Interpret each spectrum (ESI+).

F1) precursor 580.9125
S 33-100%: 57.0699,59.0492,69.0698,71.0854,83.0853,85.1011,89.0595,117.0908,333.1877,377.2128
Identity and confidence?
Fragments with one fitting formula: 89.0595 C4H9O2+, 85.1011 C6H13+, 83.0853 C6H11+, 71.0854 C5H11+, 69.0698 C5H9+, 59.0492 C3H7O+, 57.0699 C4H9+. It comes off at 1330 s.

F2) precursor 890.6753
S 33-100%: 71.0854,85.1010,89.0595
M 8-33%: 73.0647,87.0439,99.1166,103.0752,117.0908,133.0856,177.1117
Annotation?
[M+NH4]+ of C45H92O15; a weak lead is CCCCCCCCCCCCCCCCCOCCOCCOCCOCCOCCOCCOCCOCCOCCOCCOCCOCCOCCOCCO or something close to it. Class: Organooxygen compounds. It comes off at 1290 s.
Peaks: m/z 71.0854 C5H11+; m/z 73.0647 C4H9O+; m/z 85.1010 C6H13+; m/z 87.0439 C4H7O2+; m/z 89.0595 C4H9O2+; m/z 99.1166 C7H15+; m/z 103.0752 C5H11O2+; m/z 117.0908 C6H13O2+; m/z 133.0856 C6H13O3+; m/z 177.1117 C8H17O4+

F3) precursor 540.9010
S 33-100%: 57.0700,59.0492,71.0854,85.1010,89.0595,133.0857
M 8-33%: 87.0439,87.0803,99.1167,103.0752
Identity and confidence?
Fragments with one fitting formula: 99.1167 C7H15+, 89.0595 C4H9O2+, 87.0439 C4H7O2+, 85.1010 C6H13+, 71.0854 C5H11+, 59.0492 C3H7O+, 57.0700 C4H9+. It comes off at 1275 s.

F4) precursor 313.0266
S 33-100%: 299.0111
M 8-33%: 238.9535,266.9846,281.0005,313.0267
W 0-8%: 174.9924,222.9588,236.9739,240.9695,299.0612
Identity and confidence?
Probably not a sample metabolite as such: iron adduct ion, FeC14H13N2O3+. It comes off at 1529 s.

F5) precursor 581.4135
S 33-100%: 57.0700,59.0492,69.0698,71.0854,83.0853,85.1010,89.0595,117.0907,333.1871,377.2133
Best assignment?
Fragments with one fitting formula: 89.0595 C4H9O2+, 85.1010 C6H13+, 83.0853 C6H11+, 71.0854 C5H11+, 69.0698 C5H9+, 59.0492 C3H7O+, 57.0700 C4H9+. It comes off at 1332 s.

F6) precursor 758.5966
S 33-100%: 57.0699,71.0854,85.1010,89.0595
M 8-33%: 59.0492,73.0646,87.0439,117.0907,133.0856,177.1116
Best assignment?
C39H84NO12+; most likely C39H80O12 as [M+NH4]+. No structure assigned. Class: Organooxygen compounds. It comes off at 1329 s.
Structure candidates for C39H80O12 [M+NH4]+, most likely first: CCCCCCCCCCCCOCC(C)OCC(C)OCC(C)OCC(C)OCC(C)OCCOCCOCCOCCOCCOCCO: 0.49; other: 0.51
Peaks: m/z 57.0699 C4H9+; m/z 59.0492 C3H7O+; m/z 71.0854 C5H11+; m/z 73.0646 C4H9O+; m/z 85.1010 C6H13+; m/z 87.0439 C4H7O2+; m/z 89.0595 C4H9O2+; m/z 117.0907 C6H13O2+; m/z 133.0856 C6H13O3+; m/z 177.1116 C8H17O4+

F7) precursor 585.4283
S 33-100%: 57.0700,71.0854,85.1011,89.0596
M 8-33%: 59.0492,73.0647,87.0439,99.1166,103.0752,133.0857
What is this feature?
Fragments with one fitting formula: 99.1166 C7H15+, 89.0596 C4H9O2+, 87.0439 C4H7O2+, 85.1011 C6H13+, 71.0854 C5H11+, 59.0492 C3H7O+, 57.0700 C4H9+. It comes off at 1273 s.

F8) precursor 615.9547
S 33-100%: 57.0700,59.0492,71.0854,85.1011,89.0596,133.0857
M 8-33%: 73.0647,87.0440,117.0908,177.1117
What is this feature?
Fragments with one fitting formula: 89.0596 C4H9O2+, 87.0440 C4H7O2+, 85.1011 C6H13+, 71.0854 C5H11+, 59.0492 C3H7O+, 57.0700 C4H9+. It comes off at 1301 s.

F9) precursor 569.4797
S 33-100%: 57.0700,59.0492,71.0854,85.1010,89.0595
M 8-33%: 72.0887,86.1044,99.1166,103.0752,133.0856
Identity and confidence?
[M+NH4]+ of C30H62O8; a weak lead is CCCCCCCCCCCCCCCCOCCOCCOCCOCCOCCOCCOCCO or something close to it. Class: Organooxygen compounds. The selected precursor is its M+1 isotope peak. It comes off at 1304 s.

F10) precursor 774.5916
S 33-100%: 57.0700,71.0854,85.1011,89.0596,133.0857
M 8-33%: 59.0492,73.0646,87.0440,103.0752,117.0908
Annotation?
C39H84NO13+; most likely C39H80O13 as [M+NH4]+. No structure assigned. It comes off at 1266 s.
Structure candidates for C39H80O13 [M+NH4]+, most likely first: CCCCCCCCCCCCCCCOCCOCCOCCOCCOCCOCCOCCOCCOCCOCCOCCOCCO: 0.08; CCCCCCCCCCCCCOCC(C)OCC(C)OCCOCCOCCOCCOCCOCCOCCOCCOCCOCCO (in silico): 0.03; CCCCCCCCCCCCOCC(C)OCC(C)OCC(C)OCCOCCOCCOCCOCCOCCOCCOCCOCCO (in silico): 0.03; other: 0.86
Peaks: m/z 57.0700 C4H9+; m/z 59.0492 C3H7O+; m/z 71.0854 C5H11+; m/z 73.0646 C4H9O+; m/z 85.1011 C6H13+; m/z 87.0440 C4H7O2+; m/z 89.0596 C4H9O2+; m/z 103.0752 C5H11O2+; m/z 117.0908 C6H13O2+; m/z 133.0857 C6H13O3+

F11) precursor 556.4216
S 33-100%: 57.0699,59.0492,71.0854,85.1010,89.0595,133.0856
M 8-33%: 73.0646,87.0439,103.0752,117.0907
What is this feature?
Fragments with one fitting formula: 89.0595 C4H9O2+, 87.0439 C4H7O2+, 85.1010 C6H13+, 71.0854 C5H11+, 59.0492 C3H7O+, 57.0699 C4H9+. Formula candidates: C31H58NO7+ (94% of fragment height). It comes off at 1290 s.

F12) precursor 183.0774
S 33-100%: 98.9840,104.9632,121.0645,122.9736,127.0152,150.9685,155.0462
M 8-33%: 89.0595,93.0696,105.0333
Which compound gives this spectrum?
[M+H]+ of C6H15O4P; a weak lead is Triethyl phosphate, CCOP(=O)(OCC)OCC or something close to it. Some main peaks are unassigned, so the spectrum may be mixed. It comes off at 1767 s.

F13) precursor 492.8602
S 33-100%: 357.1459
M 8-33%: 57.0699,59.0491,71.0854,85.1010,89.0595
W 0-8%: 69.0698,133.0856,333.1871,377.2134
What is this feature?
Fragments with one fitting formula: 89.0595 C4H9O2+, 85.1010 C6H13+, 71.0854 C5H11+, 69.0698 C5H9+, 59.0491 C3H7O+, 57.0699 C4H9+. It comes off at 1324 s.

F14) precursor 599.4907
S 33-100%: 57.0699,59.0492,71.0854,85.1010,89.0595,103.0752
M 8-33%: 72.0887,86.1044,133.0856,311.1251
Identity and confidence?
Ion formula probably C31H68NO9+. The selected precursor is its M+1 isotope peak. It comes off at 1270 s.

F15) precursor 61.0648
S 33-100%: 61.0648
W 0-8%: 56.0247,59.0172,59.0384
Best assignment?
Ion formula probably C3H9O+. It comes off at 1371 s.

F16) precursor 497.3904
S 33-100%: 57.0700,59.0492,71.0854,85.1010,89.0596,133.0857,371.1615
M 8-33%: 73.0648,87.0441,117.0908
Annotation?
Fragments with one fitting formula: 89.0596 C4H9O2+, 87.0441 C4H7O2+, 85.1010 C6H13+, 73.0648 C4H9O+, 71.0854 C5H11+, 59.0492 C3H7O+, 57.0700 C4H9+. It comes off at 1355 s.

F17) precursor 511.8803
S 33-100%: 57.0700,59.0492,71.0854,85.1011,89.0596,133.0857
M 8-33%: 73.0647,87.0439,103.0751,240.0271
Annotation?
Fragments with one fitting formula: 89.0596 C4H9O2+, 87.0439 C4H7O2+, 85.1011 C6H13+, 71.0854 C5H11+, 59.0492 C3H7O+, 57.0700 C4H9+. It comes off at 1266 s.

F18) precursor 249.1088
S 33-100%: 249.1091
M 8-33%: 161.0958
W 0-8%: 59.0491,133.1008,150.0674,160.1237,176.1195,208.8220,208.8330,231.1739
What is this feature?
Fragments with one fitting formula: 133.1008 C10H13+. Formula candidates: C12H16F3O2+ (66% of fragment height). It comes off at 1461 s.

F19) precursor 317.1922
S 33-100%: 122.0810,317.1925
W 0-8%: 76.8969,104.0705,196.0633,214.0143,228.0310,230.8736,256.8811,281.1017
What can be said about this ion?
Fragments with one fitting formula: 122.0810 C4H12NO3+, 104.0705 C4H10NO2+. It comes off at 1499 s.

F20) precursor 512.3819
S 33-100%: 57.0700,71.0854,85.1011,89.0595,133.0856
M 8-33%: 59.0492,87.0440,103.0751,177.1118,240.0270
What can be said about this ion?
Ion formula probably C25H54NO9+. It comes off at 1270 s.
Peaks: m/z 57.0700 C4H9+; m/z 59.0492 C3H7O+; m/z 71.0854 C5H11+; m/z 85.1011 C6H13+; m/z 87.0440 C4H7O2+; m/z 89.0595 C4H9O2+; m/z 103.0751 C5H11O2+; m/z 133.0856 C6H13O3+; m/z 177.1118 C8H17O4+

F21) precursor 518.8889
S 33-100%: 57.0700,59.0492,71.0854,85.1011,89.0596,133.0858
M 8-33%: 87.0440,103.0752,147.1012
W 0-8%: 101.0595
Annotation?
Fragments with one fitting formula: 89.0596 C4H9O2+, 87.0440 C4H7O2+, 85.1011 C6H13+, 71.0854 C5H11+, 59.0492 C3H7O+, 57.0700 C4H9+. It comes off at 1281 s.

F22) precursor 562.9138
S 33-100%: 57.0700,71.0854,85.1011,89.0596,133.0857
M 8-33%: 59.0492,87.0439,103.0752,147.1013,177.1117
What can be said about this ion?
Fragments with one fitting formula: 89.0596 C4H9O2+, 87.0439 C4H7O2+, 85.1011 C6H13+, 71.0854 C5H11+, 59.0492 C3H7O+, 57.0700 C4H9+. It comes off at 1274 s.

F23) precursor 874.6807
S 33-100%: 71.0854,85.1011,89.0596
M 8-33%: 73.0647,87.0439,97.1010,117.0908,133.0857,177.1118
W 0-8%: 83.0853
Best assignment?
Ion formula probably C45H96NO14+. It comes off at 1348 s.
Peaks: m/z 71.0854 C5H11+; m/z 73.0647 C4H9O+; m/z 83.0853 C6H11+; m/z 85.1011 C6H13+; m/z 87.0439 C4H7O2+; m/z 89.0596 C4H9O2+; m/z 97.1010 C7H13+; m/z 117.0908 C6H13O2+; m/z 133.0857 C6H13O3+; m/z 177.1118 C8H17O4+

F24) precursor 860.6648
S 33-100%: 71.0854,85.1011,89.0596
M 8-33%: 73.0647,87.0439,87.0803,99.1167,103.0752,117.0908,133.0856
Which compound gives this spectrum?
C44H94NO14+; most likely C44H90O14 as [M+NH4]+. No structure assigned. It comes off at 1304 s.
Peaks: m/z 71.0854 C5H11+; m/z 73.0647 C4H9O+; m/z 85.1011 C6H13+; m/z 87.0439 C4H7O2+; m/z 87.0803 C5H11O+; m/z 89.0596 C4H9O2+; m/z 99.1167 C7H15+; m/z 103.0752 C5H11O2+; m/z 117.0908 C6H13O2+; m/z 133.0856 C6H13O3+

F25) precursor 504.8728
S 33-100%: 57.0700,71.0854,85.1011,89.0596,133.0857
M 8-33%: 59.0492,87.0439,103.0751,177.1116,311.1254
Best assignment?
Fragments with one fitting formula: 89.0596 C4H9O2+, 87.0439 C4H7O2+, 85.1011 C6H13+, 71.0854 C5H11+, 59.0492 C3H7O+, 57.0700 C4H9+. It comes off at 1265 s.

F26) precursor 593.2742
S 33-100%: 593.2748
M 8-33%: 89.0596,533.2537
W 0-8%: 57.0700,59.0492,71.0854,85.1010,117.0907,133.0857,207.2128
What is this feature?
Ion formula probably C35H37N4O5+. It comes off at 1373 s.
Peaks: m/z 57.0700 C4H9+; m/z 59.0492 C3H7O+; m/z 71.0854 C5H11+; m/z 85.1010 C6H13+; m/z 117.0907 C6H13O2+; m/z 533.2537 C33H33N4O3+ (C2H4O2 lost); m/z 593.2748 precursor

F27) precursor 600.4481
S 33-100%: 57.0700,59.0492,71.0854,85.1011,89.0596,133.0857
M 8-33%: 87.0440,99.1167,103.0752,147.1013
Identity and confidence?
Fragments with one fitting formula: 99.1167 C7H15+, 89.0596 C4H9O2+, 87.0440 C4H7O2+, 85.1011 C6H13+, 71.0854 C5H11+, 59.0492 C3H7O+, 57.0700 C4H9+. Formula candidates: C33H62NO8+ (92% of fragment height). It comes off at 1282 s.

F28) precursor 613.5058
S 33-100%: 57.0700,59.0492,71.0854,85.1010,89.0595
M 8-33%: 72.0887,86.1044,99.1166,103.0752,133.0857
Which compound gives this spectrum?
[M+NH4]+ of C32H66O9; a weak lead is CCCCCCCCCCCCOCC(C)OCC(C)OCC(C)OCC(C)OCCOCCOCCOCCO or something close to it. Class: Organooxygen compounds. The selected precursor is its M+1 isotope peak. It comes off at 1293 s.

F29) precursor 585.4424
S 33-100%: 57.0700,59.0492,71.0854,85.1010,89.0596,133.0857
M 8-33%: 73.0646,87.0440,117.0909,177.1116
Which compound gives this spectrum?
Fragments with one fitting formula: 89.0596 C4H9O2+, 87.0440 C4H7O2+, 85.1010 C6H13+, 71.0854 C5H11+, 59.0492 C3H7O+, 57.0700 C4H9+. It comes off at 1326 s.

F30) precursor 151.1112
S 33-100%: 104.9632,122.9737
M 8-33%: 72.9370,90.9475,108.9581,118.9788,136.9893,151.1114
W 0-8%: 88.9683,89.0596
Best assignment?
Ion formula probably C10H15O+. This ion alone may not settle the call. Some main peaks are unassigned, so the spectrum may be mixed. It comes off at 1787 s.

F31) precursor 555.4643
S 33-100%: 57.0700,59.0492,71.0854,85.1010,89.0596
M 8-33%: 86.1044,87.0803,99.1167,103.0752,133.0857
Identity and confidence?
C29H64NO8+; most likely C29H60O8 as [M+NH4]+. No structure assigned. Class: Organooxygen compounds. The selected precursor is its M+1 isotope peak. It comes off at 1279 s.

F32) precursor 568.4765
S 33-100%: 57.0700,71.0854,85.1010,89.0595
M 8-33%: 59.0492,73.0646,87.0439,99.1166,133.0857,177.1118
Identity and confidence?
C30H66NO8+; most likely C30H62O8 as [M+NH4]+. No structure assigned. Class: Organooxygen compounds. It comes off at 1317 s.
Structure candidates for C30H62O8 [M+NH4]+, most likely first: CCCCCCCCCCCCCOCC(C)OCC(C)OCC(C)OCCOCCOCCOCCO: 0.20; CCCCCCCCCCCCCOCCOCCOCCOCCOCCOCCOCCOC(C)C: 0.05; other: 0.75
Peaks: m/z 57.0700 C4H9+; m/z 59.0492 C3H7O+; m/z 71.0854 C5H11+; m/z 73.0646 C4H9O+; m/z 85.1010 C6H13+; m/z 87.0439 C4H7O2+; m/z 99.1166 C7H15+

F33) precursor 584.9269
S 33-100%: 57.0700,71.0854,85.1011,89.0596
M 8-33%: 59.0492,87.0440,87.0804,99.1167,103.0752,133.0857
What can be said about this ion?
Fragments with one fitting formula: 99.1167 C7H15+, 89.0596 C4H9O2+, 87.0440 C4H7O2+, 85.1011 C6H13+, 71.0854 C5H11+, 59.0492 C3H7O+, 57.0700 C4H9+. It comes off at 1274 s.

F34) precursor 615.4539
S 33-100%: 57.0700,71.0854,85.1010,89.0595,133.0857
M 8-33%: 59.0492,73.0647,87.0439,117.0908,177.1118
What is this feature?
Fragments with one fitting formula: 89.0595 C4H9O2+, 87.0439 C4H7O2+, 85.1010 C6H13+, 71.0854 C5H11+, 59.0492 C3H7O+, 57.0700 C4H9+. It comes off at 1298 s.

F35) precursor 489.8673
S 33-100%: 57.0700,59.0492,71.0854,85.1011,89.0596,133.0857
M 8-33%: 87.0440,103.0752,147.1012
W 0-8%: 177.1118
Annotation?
Fragments with one fitting formula: 89.0596 C4H9O2+, 87.0440 C4H7O2+, 85.1011 C6H13+, 71.0854 C5H11+, 59.0492 C3H7O+, 57.0700 C4H9+. It comes off at 1270 s.

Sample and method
MS platform: Q Exactive HF
Extract: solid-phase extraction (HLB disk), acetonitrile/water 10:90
Material: river surface water
Method: LC-HRMS Q Exactive HF, positive mode
Setting: river, Luxembourg monitoring
Study: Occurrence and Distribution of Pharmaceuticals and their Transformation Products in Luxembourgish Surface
